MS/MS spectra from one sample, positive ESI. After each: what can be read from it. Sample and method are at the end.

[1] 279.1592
m/z 149.024: 100 C8H5O3+, 279.158: 5 C16H23O4+ (precursor).
Identity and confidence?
Ion C16H23O4+, likely [M+H]+ of C16H22O4; structure open. Likely class: Benzene and substituted derivatives. It comes off at 1517 s.
Chance of each structure for C16H22O4 [M+H]+: Dibutyl phthalate, CCCCOC(=O)c1ccccc1C(=O)OCCCC: 0.27; Diisobutyl phthalate, CC(C)COC(=O)c1ccccc1C(=O)OCC(C)C: 0.08; Octyl hydrogen phthalate, CCCCCCCCOC(=O)c1ccccc1C(=O)O: 0.07; not listed: 0.58

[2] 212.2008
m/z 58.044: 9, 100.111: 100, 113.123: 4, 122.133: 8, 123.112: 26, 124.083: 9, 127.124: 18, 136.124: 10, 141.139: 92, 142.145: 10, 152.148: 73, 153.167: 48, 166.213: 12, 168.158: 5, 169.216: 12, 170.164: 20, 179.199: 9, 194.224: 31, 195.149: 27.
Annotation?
Ion formula probably C13H26NO+. It comes off at 1532 s.

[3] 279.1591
m/z 149.024: 100 C8H5O3+, 279.158: 9 C16H23O4+ (precursor).
What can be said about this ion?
Tentatively Dibutyl phthalate, CCCCOC(=O)c1ccccc1C(=O)OCCCC or a related isomer (C16H22O4, [M+H]+). Likely class: Benzene and substituted derivatives. It comes off at 1537 s.
Chance of each structure for C16H22O4 [M+H]+: Dibutyl phthalate, CCCCOC(=O)c1ccccc1C(=O)OCCCC: 0.52; Diisobutyl phthalate, CC(C)COC(=O)c1ccccc1C(=O)OCC(C)C: 0.07; MEHP, CCCCC(CC)COC(=O)c1ccccc1C(=O)O: 0.05; not listed: 0.36

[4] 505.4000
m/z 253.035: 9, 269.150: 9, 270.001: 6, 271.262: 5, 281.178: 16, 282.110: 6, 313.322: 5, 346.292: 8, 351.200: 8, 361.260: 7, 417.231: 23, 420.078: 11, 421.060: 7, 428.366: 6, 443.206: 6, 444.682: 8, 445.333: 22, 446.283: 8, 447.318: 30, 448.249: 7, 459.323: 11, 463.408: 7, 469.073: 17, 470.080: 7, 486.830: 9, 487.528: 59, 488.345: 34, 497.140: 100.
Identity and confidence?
Ion formula probably C30H53N2O4+. A better scan would help confirm this. It comes off at 1544 s.

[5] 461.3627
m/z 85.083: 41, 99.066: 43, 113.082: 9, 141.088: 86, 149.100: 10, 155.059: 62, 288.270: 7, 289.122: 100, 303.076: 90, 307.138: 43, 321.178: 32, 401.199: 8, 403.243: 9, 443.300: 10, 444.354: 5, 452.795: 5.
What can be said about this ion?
Ion formula probably C29H49O4+. A better scan would help confirm this. Much of the strong signal is not assigned to this ion. It comes off at 1553 s.

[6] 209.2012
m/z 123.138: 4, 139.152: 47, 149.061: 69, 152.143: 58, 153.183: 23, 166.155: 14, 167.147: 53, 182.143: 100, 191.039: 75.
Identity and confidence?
Ion formula C13H25N2+; adduct and structure open. A better scan would help confirm this. It comes off at 1562 s.

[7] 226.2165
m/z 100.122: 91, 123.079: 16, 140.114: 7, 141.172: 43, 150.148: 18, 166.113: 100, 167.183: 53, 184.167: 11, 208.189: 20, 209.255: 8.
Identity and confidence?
Ion formula probably C14H28NO+. A better scan would help confirm this. It comes off at 1567 s.

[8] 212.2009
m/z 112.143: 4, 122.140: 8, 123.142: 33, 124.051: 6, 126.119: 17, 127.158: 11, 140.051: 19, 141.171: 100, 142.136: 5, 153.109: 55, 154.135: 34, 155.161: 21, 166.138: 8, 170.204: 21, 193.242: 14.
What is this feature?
Ion formula probably C13H26NO+. It comes off at 1574 s.

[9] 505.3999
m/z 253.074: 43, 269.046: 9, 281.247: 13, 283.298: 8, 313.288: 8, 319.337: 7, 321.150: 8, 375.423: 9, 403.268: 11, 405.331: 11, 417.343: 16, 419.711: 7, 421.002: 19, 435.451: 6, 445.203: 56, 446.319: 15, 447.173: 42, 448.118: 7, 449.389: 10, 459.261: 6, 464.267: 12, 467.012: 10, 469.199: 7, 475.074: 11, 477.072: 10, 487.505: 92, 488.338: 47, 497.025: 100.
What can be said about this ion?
Likely siloxane background ion. A better scan would help confirm this. It comes off at 1575 s.

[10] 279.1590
m/z 149.024: 100 C8H5O3+.
What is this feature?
Ion C16H23O4+, likely [M+H]+ of C16H22O4; structure open. Likely class: Benzene and substituted derivatives. It comes off at 1588 s.
Chance of each structure for C16H22O4 [M+H]+: Dibutyl phthalate, CCCCOC(=O)c1ccccc1C(=O)OCCCC: 0.27; Octyl hydrogen phthalate, CCCCCCCCOC(=O)c1ccccc1C(=O)O: 0.06; Diisobutyl phthalate, CC(C)COC(=O)c1ccccc1C(=O)OCC(C)C: 0.06; not listed: 0.61

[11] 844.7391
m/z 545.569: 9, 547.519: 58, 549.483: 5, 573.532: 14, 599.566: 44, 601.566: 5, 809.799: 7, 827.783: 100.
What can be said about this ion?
Ion formula C53H98NO6+; adduct and structure open. A better scan would help confirm this. It comes off at 1595 s.

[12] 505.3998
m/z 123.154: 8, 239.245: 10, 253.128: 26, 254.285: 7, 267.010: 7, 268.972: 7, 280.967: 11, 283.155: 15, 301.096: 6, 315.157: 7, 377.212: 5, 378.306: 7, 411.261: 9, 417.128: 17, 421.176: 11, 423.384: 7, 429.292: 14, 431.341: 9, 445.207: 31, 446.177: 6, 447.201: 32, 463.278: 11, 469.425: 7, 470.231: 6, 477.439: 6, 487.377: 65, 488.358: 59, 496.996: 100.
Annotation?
Ion formula probably C30H53N2O4+. A better scan would help confirm this. It comes off at 1597 s.

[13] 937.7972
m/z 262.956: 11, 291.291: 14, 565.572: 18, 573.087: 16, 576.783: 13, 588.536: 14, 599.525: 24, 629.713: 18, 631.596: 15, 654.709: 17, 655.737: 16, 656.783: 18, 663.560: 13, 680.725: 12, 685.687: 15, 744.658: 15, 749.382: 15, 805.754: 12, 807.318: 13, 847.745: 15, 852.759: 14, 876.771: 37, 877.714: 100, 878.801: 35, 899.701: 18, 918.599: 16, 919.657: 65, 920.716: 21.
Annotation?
Ion formula probably C59H105N2O6+. Another ion of the same compound would help confirm this. It comes off at 1603 s.

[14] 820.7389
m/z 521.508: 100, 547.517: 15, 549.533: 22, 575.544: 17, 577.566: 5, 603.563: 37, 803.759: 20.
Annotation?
Ion formula C51H98NO6+; adduct and structure open. A better scan would help confirm this. Much of the strong signal is not assigned to this ion. It comes off at 1620 s.

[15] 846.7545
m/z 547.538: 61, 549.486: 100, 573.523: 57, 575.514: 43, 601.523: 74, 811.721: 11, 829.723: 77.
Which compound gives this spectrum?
Ion formula probably C53H100NO6+. A better scan would help confirm this. It comes off at 1622 s.

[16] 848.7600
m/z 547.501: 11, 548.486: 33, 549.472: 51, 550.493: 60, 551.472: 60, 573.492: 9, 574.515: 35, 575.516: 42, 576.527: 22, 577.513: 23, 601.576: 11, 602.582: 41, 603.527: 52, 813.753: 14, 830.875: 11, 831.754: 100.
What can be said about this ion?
Ion formula C53H100NO6+; adduct and structure open. What was isolated is the M+2 isotope of that ion. It comes off at 1623 s.

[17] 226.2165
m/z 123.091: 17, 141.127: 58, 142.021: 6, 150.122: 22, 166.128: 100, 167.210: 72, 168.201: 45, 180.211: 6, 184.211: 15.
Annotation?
Ion formula probably C14H28NO+. A better scan would help confirm this. It comes off at 1624 s.

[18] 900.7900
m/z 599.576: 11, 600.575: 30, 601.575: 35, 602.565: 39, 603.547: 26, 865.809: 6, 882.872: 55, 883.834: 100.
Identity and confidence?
Ion formula probably C57H104NO6+. What was isolated is the M+2 isotope of that ion. It comes off at 1628 s.

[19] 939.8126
m/z 291.239: 76, 333.340: 8, 347.261: 25 C25H33N+•, 441.456: 8, 512.187: 9, 538.517: 7, 574.656: 7, 575.551: 8 C37H71N2O2+, 576.460: 8, 583.420: 11, 590.770: 15, 599.657: 15, 603.598: 9, 631.615: 100 C41H79N2O2+, 655.611: 65, 677.601: 6 C45H77N2O2+, 684.596: 14, 776.936: 6, 811.741: 7, 878.763: 34 C57H100NO5+, 879.734: 93 C56H97NO6+•, 880.851: 6, 881.992: 19, 904.034: 14, 909.060: 9, 921.789: 79, 922.864: 8, 932.029: 13.
Which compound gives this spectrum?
Ion formula probably C59H107N2O6+. Another ion of the same compound would help confirm this. It comes off at 1629 s.

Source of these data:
Acquired on: LTQ Velos ETD
Sample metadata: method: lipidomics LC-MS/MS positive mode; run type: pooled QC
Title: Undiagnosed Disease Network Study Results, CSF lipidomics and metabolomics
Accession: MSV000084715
